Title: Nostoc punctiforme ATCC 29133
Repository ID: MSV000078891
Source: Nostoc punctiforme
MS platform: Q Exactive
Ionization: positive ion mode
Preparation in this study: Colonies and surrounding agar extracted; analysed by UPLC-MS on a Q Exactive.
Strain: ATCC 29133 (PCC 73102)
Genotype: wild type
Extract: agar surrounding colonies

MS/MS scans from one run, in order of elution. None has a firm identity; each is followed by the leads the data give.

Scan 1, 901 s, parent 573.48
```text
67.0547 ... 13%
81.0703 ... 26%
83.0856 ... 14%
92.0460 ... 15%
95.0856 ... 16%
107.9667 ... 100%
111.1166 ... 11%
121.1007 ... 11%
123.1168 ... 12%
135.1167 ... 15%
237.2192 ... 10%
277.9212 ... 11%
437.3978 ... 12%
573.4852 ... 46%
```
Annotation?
Low-mass fragments fit 135.1167 C10H15+, 123.1168 C9H15+, 111.1166 C8H15+, 95.0856 C7H11+, 83.0856 C6H11+, 81.0703 C6H9+, 67.0547 C5H7+.

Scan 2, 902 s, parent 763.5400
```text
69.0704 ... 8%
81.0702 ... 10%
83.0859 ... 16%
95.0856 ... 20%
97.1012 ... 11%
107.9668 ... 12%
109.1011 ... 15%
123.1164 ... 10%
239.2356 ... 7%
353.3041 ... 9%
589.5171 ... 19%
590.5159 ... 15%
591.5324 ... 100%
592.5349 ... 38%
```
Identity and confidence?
Low-mass fragments fit 109.1011 C8H13+, 97.1012 C7H13+, 95.0856 C7H11+, 83.0859 C6H11+, 81.0702 C6H9+, 69.0704 C5H9+.

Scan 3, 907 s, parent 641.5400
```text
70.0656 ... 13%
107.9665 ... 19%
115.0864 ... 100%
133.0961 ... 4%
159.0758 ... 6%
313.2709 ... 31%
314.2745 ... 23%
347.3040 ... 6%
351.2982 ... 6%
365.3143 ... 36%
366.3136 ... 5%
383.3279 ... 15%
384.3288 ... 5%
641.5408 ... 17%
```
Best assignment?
Low-mass fragments fit 115.0864 C5H11N2O+, 70.0656 C4H8N+.

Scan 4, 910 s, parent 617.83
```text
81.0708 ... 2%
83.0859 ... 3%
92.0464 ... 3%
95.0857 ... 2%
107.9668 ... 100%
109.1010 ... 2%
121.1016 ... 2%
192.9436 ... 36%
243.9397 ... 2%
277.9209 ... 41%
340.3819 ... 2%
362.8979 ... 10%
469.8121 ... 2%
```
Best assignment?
Likely inorganic or metal-containing ion.

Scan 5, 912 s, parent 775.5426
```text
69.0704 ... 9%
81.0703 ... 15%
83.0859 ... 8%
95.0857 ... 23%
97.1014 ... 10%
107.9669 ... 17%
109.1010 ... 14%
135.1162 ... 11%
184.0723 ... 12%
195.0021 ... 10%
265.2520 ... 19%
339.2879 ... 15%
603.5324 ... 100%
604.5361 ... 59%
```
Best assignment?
Low-mass fragments fit 109.1010 C8H13+, 97.1014 C7H13+, 95.0857 C7H11+, 83.0859 C6H11+, 81.0703 C6H9+, 69.0704 C5H9+.

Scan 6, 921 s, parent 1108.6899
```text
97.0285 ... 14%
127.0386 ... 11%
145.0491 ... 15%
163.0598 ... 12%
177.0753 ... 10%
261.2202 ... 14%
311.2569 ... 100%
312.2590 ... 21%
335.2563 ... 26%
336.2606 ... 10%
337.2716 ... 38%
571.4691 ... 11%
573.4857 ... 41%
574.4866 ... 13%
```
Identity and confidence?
Low-mass fragments fit 97.0285 C5H5O2+.

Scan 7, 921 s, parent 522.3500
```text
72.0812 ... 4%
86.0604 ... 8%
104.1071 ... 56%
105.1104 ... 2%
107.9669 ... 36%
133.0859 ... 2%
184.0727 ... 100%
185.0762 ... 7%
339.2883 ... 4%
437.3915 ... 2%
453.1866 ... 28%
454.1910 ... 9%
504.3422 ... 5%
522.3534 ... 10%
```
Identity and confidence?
Low-mass fragments fit 104.1071 C5H14NO+, 86.0604 C4H8NO+. Possible markers: 104.1071 (choline).

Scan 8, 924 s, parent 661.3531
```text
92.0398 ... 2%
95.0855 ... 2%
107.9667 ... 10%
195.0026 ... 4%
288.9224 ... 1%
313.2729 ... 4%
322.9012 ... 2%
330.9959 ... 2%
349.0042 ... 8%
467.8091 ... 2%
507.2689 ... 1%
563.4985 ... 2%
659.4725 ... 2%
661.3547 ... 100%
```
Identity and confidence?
Low-mass fragments fit 95.0855 C7H11+.
